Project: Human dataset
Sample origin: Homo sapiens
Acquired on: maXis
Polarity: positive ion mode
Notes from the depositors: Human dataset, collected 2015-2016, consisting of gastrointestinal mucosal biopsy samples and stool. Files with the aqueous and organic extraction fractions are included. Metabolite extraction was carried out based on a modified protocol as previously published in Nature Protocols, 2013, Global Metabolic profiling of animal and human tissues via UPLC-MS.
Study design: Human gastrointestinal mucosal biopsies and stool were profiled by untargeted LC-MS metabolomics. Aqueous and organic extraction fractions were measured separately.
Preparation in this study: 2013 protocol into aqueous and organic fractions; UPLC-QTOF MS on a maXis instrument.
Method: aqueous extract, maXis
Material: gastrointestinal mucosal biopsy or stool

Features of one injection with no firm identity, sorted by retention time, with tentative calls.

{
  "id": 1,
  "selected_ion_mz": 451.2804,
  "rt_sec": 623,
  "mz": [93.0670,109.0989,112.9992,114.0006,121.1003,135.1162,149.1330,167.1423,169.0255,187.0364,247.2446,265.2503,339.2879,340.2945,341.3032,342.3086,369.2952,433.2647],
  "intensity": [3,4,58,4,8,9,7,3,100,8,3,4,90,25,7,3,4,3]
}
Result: Tentatively CCCCCCCCC=CCCCCCCCC(=O)OCC(O)COP(=O)(O)OC or a related isomer (C22H43O7P, [M+H]+). (p = 0.54).
Chance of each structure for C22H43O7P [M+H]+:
  CCCCCCCCC=CCCCCCCCC(=O)OCC(O)COP(=O)(O)OC, p=54%
  CCCCCCCCC=CCCCCCCCC(=O)OC(CO)COP(=O)(O)OC, p=7%
  none of these, p=39%
Peaks:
  112.9992 CH6O4P+
  121.1003 C9H13+
  135.1162 C10H15+
  169.0255 C4H10O5P+
  187.0364 C4H12O6P+
  339.2879 C21H39O3+
  341.3032 C21H41O3+

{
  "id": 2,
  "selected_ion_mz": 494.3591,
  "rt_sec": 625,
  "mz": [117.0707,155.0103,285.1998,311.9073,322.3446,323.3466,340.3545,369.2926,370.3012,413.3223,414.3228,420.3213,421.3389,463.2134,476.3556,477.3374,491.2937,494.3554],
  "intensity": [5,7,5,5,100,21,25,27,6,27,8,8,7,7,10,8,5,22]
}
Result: A weak lead: LPE O-20:1, C25H52NO6P, [M+H]+. (p = 0.53).
Peaks:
  155.0103 C3H8O5P+
  322.3446 C22H44N+
  340.3545 C22H46NO+
  420.3213 C22H47NO4P+
  494.3554 C25H53NO6P+ precursor

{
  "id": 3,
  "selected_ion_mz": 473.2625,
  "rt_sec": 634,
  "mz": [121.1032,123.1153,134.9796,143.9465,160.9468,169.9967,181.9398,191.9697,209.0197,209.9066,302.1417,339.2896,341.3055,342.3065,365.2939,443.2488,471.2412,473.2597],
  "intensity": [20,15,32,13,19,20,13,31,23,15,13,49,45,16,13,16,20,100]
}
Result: Best ion formula, uncertain: C22H43NaO7P+. This scan alone may not settle the call.

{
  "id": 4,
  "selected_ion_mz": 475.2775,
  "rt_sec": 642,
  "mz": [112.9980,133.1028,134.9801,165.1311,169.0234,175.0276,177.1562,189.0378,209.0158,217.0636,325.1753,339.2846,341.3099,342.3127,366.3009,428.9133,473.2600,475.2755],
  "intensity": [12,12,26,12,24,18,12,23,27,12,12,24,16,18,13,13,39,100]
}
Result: Best ion formula, uncertain: C22H45NaO7P+.

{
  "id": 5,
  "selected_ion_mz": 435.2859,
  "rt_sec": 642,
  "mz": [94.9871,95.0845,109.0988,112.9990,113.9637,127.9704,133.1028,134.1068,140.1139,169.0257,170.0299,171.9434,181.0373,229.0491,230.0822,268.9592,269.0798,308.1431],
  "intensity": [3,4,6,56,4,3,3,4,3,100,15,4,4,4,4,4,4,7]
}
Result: Best ion formula, uncertain: C22H44O6P+. This scan alone may not settle the call. (p = 0.76).
Chance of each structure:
  (4-octadecanoyloxy-3-oxobutyl)phosphonic acid, CCCCCCCCCCCCCCCCCC(=O)OCC(=O)CCP(=O)(O)O as [M+H]+, p=6%
  CCCCCCCCCCCCCCCCCC(=O)OCC(O)COP(=O)(O)OC as [M+H-H2O]+, p=5%
  none of these, p=89%
Peaks:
  112.9990 CH6O4P+
  169.0257 C4H10O5P+

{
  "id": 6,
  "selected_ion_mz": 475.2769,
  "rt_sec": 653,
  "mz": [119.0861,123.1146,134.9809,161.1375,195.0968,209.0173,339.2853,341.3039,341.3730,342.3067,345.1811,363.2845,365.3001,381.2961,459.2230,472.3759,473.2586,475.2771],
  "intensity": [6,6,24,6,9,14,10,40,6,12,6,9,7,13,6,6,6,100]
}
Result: Ion formula C22H45NaO7P+; adduct and structure open.

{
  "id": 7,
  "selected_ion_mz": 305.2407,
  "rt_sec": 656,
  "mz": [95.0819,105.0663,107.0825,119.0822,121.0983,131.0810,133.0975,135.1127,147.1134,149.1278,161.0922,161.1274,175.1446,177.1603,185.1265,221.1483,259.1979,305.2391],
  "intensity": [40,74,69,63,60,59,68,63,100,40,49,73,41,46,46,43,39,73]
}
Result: Neutral losses: C2H6O to 259.1979. Small ions: 161.1274 C7H17N2O2+.

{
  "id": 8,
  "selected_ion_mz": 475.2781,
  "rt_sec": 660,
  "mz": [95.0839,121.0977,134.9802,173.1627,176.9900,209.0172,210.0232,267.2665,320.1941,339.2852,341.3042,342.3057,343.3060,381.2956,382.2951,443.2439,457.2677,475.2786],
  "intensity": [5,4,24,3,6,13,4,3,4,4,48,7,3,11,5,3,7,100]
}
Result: Ion C22H45NaO7P+, likely [M+Na]+ of C22H45O7P; structure open. Class: Glycerophospholipids. (p = 0.77).
Chance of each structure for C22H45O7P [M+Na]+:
  CCCCCCCCCCCCCCCCCC(=O)OCC(O)COP(=O)(O)OC, p=30%
  (2-methoxy-3-phosphonooxypropyl) octadecanoate, CCCCCCCCCCCCCCCCCC(=O)OCC(COP(=O)(O)O)OC, p=5%
  none of these, p=65%
Peaks:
  134.9802 CH5NaO4P+
  209.0172 C4H11NaO6P+
  267.2665 C18H35O+
  339.2852 C19H40NaO3+
  341.3042 C21H41O3+
  381.2956 C21H42NaO4+
  457.2677 C22H43NaO6P+
  475.2786 C22H45NaO7P+ precursor

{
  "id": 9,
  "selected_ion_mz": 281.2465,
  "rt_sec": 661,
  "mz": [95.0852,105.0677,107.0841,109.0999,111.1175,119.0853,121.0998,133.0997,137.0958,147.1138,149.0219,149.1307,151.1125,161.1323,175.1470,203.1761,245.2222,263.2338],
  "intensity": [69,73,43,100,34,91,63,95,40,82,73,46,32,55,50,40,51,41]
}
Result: Ion formula C18H33O2+; adduct and structure open. This scan alone may not settle the call.

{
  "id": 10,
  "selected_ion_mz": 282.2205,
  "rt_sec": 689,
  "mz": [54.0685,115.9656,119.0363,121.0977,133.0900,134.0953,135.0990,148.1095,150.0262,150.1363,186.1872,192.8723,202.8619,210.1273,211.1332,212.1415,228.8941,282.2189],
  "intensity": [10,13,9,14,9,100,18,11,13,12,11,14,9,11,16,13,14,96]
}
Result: Ion C20H28N+, likely [M+H]+ of C20H27N; structure open.

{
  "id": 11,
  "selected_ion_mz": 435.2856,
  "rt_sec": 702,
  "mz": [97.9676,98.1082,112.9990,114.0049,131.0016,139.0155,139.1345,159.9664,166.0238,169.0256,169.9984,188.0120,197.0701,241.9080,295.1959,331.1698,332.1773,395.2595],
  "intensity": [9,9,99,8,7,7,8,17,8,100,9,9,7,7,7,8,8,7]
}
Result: Best ion formula, uncertain: C22H44O6P+. (p = 0.59).
Chance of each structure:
  CCCCCCCCCCCCCCCCCC(=O)OCC(O)COP(=O)(O)OC as [M+H-H2O]+, p=23%
  (4-octadecanoyloxy-3-oxobutyl)phosphonic acid, CCCCCCCCCCCCCCCCCC(=O)OCC(=O)CCP(=O)(O)O as [M+H]+, p=6%
  none of these, p=71%
Peaks:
  112.9990 CH6O4P+
  139.0155 C3H8O4P+
  169.0256 C4H10O5P+

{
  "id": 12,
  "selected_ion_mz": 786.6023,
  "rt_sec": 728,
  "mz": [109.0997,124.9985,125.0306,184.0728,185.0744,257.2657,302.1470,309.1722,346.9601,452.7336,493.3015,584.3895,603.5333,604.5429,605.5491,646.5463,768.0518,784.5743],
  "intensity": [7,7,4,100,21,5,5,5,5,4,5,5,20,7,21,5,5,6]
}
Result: Ion formula C44H85NO8P+; adduct and structure open. Class: Glycerophospholipids. This scan alone may not settle the call. (p = 0.93).
Peaks:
  109.0997 C8H13+
  124.9985 C2H6O4P+
  184.0728 C5H15NO4P+
  604.5429 C42H70NO+

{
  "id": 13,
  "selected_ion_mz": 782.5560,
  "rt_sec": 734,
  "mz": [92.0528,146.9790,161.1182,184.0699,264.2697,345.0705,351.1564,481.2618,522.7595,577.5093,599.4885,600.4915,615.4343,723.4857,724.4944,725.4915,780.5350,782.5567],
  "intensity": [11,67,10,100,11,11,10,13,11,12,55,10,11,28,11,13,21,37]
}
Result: Best ion formula, uncertain: C42H80NNaO8P+. What was isolated is the M+2 isotope of that ion. (p = 0.50)

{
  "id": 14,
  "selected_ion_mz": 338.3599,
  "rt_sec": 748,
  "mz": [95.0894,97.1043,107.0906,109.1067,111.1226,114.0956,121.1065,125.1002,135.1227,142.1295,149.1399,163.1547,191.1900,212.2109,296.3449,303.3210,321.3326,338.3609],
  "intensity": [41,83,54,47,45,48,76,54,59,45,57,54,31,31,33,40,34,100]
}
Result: Neutral losses: NH3 to 321.3326, H2O + NH3 to 303.3210.

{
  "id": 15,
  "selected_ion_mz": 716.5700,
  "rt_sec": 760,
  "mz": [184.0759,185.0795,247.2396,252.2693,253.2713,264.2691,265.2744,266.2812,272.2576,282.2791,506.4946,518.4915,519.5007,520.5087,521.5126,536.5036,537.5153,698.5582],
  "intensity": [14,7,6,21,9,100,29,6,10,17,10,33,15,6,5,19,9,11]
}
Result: Neutral losses: H2O to 698.5582, C6H12O6 to 536.5036.

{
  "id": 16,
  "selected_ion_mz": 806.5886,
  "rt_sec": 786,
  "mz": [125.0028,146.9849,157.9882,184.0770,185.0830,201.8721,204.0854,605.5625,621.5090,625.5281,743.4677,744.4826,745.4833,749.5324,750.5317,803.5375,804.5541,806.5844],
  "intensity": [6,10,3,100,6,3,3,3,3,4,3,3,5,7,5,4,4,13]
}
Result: Best ion formula, uncertain: C43H85NO10P+.

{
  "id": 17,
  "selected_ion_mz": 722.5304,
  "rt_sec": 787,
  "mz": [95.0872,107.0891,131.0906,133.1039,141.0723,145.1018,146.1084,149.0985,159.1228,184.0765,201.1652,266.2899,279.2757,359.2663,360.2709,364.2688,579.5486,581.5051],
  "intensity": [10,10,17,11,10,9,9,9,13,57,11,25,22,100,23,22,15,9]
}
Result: Small ions: 159.1228 C6H15N4O+.

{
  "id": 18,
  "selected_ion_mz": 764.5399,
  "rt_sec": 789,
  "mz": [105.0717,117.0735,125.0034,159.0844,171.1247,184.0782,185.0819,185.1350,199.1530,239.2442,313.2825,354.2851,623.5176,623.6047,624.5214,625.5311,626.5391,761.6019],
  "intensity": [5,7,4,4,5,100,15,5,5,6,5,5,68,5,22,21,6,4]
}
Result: Best ion formula, uncertain: C40H79NO10P+. This scan alone may not settle the call.

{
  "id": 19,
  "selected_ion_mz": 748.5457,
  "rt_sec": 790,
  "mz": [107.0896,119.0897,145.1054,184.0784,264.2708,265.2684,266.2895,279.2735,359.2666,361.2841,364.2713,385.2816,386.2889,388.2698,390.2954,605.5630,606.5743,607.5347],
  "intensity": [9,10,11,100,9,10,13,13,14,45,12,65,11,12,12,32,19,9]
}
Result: Best ion formula, uncertain: C40H79NO9P+. This scan alone may not settle the call. (p = 0.75).
Peaks:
  361.2841 C20H42O3P+
  386.2889 C21H40NO5+

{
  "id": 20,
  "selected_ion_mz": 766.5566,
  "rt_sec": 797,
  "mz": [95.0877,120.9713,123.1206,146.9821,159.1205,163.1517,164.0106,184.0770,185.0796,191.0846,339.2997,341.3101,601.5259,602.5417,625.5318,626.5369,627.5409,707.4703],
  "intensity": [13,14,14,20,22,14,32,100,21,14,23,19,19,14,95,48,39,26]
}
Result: Best ion formula, uncertain: C40H81NO10P+.

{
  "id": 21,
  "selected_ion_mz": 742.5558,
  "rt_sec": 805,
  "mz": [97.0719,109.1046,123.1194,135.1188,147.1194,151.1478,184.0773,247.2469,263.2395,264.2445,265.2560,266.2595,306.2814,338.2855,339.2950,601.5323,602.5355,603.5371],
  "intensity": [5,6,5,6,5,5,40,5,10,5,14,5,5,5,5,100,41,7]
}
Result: Best ion formula, uncertain: C49H76NO2S+. (p = 0.78).
Peaks:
  147.1194 C8H19S+
  151.1478 C11H19+
  184.0773 C9H14NOS+
  338.2855 C21H40NS+

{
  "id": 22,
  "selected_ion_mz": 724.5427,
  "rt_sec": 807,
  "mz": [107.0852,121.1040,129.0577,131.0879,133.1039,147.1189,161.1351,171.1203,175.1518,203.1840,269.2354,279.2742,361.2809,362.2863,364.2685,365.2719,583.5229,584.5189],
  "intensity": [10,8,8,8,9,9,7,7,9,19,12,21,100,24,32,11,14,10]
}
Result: Neutral losses: C2H8NO4P to 583.5229. Small ions: 107.0852 C8H11+.

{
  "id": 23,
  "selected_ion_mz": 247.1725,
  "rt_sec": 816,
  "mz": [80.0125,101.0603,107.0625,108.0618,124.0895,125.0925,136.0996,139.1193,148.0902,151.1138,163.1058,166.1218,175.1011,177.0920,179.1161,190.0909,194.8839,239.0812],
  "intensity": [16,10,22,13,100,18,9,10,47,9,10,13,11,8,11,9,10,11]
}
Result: The ion at 124.0895 would be the monomer if this is a proton-bound dimer.

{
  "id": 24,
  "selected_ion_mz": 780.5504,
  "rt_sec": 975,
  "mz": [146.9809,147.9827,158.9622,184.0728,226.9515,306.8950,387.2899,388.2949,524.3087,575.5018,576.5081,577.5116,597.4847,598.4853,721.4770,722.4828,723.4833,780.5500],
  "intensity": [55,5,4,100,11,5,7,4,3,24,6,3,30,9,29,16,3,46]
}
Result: Best ion formula, uncertain: C42H80NNaO8P+. Class: Glycerophospholipids. (p = 0.62).
Peaks:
  146.9809 C2H5NaO4P+
  575.5018 C37H67O4+
  721.4770 C39H71NaO8P+
  722.4828 C39H72NaO8P+•
  780.5500 C42H80NNaO8P+ precursor

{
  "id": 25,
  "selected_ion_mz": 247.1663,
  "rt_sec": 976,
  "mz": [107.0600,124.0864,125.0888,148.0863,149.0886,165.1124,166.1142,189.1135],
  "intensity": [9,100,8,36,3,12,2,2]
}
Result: Best ion formula, uncertain: C12H19N6+. (p = 0.74).
Peaks:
  107.0600 C6H7N2+
  124.0864 C6H10N3+
  148.0863 C8H10N3+
  165.1124 C8H13N4+

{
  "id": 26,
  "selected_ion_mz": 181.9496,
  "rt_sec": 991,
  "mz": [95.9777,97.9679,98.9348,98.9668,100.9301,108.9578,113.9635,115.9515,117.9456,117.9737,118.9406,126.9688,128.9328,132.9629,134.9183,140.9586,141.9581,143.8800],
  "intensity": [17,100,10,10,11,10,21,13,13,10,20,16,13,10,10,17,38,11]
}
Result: Likely inorganic or metal-containing ion. (p = 0.65)
